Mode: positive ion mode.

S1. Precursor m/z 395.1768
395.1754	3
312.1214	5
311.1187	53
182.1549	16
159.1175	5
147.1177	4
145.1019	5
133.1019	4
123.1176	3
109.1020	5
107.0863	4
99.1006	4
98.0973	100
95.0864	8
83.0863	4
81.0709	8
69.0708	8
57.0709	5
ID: Fragments with one fitting formula: 109.1020 C8H13+, 98.0973 C6H12N+, 95.0864 C7H11+. RT 7.9 min.

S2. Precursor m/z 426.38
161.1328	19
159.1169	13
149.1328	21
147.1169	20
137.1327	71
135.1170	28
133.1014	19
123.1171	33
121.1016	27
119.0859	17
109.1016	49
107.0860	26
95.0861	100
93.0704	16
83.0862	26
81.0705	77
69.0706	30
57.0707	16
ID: Fragments with one fitting formula: 161.1328 C12H17+, 159.1169 C12H15+, 149.1328 C11H17+, 147.1169 C11H15+, 137.1327 C10H17+, 135.1170 C10H15+, 133.1014 C10H13+, 123.1171 C9H15+, 119.0859 C9H11+, 109.1016 C8H13+, 107.0860 C8H11+, 95.0861 C7H11+, 93.0704 C7H9+, 83.0862 C6H11+, 81.0705 C6H9+, 69.0706 C5H9+, 57.0707 C4H9+. RT 7.9 min.

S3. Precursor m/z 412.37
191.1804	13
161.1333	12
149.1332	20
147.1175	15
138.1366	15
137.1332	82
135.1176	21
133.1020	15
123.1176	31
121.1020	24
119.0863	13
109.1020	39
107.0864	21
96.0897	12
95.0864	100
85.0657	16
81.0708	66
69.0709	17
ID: Fragments with one fitting formula: 161.1333 C12H17+, 149.1332 C11H17+, 147.1175 C11H15+, 137.1332 C10H17+, 135.1176 C10H15+, 133.1020 C10H13+, 123.1176 C9H15+, 119.0863 C9H11+, 109.1020 C8H13+, 107.0864 C8H11+, 95.0864 C7H11+, 85.0657 C5H9O+, 81.0708 C6H9+. RT 7.9 min.

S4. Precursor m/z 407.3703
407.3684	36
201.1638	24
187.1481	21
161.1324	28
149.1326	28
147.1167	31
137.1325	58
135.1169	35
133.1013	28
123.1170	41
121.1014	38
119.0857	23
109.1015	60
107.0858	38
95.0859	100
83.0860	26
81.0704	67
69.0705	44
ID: Fragments with one fitting formula: 161.1324 C12H17+, 149.1326 C11H17+, 147.1167 C11H15+, 137.1325 C10H17+, 135.1169 C10H15+, 133.1013 C10H13+, 123.1170 C9H15+, 119.0857 C9H11+, 109.1015 C8H13+, 107.0858 C8H11+, 95.0859 C7H11+, 83.0860 C6H11+, 81.0704 C6H9+, 69.0705 C5H9+. RT 7.9 min.

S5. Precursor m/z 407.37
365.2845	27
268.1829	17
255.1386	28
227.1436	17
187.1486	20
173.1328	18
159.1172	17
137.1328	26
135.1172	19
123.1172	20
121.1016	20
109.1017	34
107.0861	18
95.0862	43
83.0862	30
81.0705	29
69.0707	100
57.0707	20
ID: Fragments with one fitting formula: 173.1328 C13H17+, 159.1172 C12H15+, 137.1328 C10H17+, 135.1172 C10H15+, 123.1172 C9H15+, 109.1017 C8H13+, 107.0861 C8H11+, 95.0862 C7H11+, 83.0862 C6H11+, 81.0705 C6H9+, 69.0707 C5H9+, 57.0707 C4H9+. RT 7.8 min.

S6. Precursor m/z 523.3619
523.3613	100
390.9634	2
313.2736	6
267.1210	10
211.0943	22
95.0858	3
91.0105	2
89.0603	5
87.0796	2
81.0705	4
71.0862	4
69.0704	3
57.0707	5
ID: Fragments with one fitting formula: 95.0858 C7H11+, 89.0603 C4H9O2+, 81.0705 C6H9+, 71.0862 C5H11+, 69.0704 C5H9+, 57.0707 C4H9+. Possible markers: 89.0603 (polyethylene glycol unit). RT 7.9 min.

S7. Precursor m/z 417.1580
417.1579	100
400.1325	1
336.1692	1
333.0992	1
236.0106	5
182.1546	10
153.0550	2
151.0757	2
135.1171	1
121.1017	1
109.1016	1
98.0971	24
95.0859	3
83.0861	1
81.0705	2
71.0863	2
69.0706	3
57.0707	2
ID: Fragments with one fitting formula: 153.0550 C8H9O3+, 109.1016 C8H13+, 98.0971 C6H12N+, 95.0859 C7H11+, 83.0861 C6H11+, 81.0705 C6H9+, 71.0863 C5H11+, 69.0706 C5H9+, 57.0707 C4H9+. RT 7.8 min.

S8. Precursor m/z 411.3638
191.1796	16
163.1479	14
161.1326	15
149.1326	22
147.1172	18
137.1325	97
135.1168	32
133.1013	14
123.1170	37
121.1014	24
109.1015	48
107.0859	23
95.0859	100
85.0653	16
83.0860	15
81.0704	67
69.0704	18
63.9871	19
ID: Fragments with one fitting formula: 163.1479 C12H19+, 161.1326 C12H17+, 149.1326 C11H17+, 147.1172 C11H15+, 137.1325 C10H17+, 135.1168 C10H15+, 133.1013 C10H13+, 123.1170 C9H15+, 109.1015 C8H13+, 107.0859 C8H11+, 95.0859 C7H11+, 85.0653 C5H9O+, 83.0860 C6H11+, 81.0704 C6H9+, 69.0704 C5H9+. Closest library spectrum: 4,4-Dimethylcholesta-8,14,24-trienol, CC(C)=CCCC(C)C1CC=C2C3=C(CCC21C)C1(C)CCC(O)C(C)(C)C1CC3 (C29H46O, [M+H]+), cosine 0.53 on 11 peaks; too weak to name it. RT 7.9 min.

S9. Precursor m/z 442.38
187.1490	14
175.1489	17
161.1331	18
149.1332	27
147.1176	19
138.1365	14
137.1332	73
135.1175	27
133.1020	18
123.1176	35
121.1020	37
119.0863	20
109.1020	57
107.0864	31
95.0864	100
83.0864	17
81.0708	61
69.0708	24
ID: Fragments with one fitting formula: 161.1331 C12H17+, 149.1332 C11H17+, 147.1176 C11H15+, 137.1332 C10H17+, 135.1175 C10H15+, 133.1020 C10H13+, 123.1176 C9H15+, 119.0863 C9H11+, 109.1020 C8H13+, 107.0864 C8H11+, 95.0864 C7H11+, 83.0864 C6H11+, 81.0708 C6H9+. RT 7.9 min.

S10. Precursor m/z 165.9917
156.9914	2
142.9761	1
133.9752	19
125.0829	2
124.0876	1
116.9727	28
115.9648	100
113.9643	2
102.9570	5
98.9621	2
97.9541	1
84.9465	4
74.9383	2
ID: Reads as inorganic or metal-containing ion. Confidence 0.80. RT 7.8 min.

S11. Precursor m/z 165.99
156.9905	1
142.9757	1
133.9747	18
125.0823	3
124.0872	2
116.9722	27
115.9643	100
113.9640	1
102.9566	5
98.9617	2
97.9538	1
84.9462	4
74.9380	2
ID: Reads as inorganic or metal-containing ion. Confidence 0.80. RT 7.9 min.

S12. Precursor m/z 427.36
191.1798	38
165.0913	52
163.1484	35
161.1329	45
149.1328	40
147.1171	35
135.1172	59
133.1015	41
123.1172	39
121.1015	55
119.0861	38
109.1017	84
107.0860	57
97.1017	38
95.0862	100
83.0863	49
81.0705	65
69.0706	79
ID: Fragments with one fitting formula: 163.1484 C12H19+, 161.1329 C12H17+, 149.1328 C11H17+, 147.1171 C11H15+, 135.1172 C10H15+, 133.1015 C10H13+, 123.1172 C9H15+, 119.0861 C9H11+, 109.1017 C8H13+, 107.0860 C8H11+, 97.1017 C7H13+, 95.0862 C7H11+, 83.0863 C6H11+, 81.0705 C6H9+, 69.0706 C5H9+. RT 7.8 min.

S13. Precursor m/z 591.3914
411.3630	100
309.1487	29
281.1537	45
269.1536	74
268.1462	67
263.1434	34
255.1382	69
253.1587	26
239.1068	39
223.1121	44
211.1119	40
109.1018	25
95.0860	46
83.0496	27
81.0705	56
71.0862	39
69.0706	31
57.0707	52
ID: Fragments with one fitting formula: 109.1018 C8H13+, 95.0860 C7H11+, 83.0496 C5H7O+, 81.0705 C6H9+, 71.0862 C5H11+, 69.0706 C5H9+, 57.0707 C4H9+. RT 7.9 min.

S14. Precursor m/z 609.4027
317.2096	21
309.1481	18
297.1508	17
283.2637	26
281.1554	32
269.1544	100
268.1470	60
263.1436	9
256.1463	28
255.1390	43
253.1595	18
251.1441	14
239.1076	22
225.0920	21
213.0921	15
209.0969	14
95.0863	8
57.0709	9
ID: Fragments with one fitting formula: 95.0863 C7H11+. RT 7.9 min.

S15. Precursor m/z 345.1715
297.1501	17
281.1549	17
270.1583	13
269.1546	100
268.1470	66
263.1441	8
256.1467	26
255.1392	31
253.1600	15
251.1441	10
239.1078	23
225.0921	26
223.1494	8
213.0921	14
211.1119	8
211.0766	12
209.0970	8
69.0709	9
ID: Not annotated. RT 7.9 min.

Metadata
Species: Euphorbiaceae
MS platform: Q-Exactive Plus
Preparation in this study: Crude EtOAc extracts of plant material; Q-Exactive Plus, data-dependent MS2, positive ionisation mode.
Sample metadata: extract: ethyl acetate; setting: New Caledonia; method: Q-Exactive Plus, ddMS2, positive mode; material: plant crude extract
Project: New Caledonian Euphorbiaceae part1
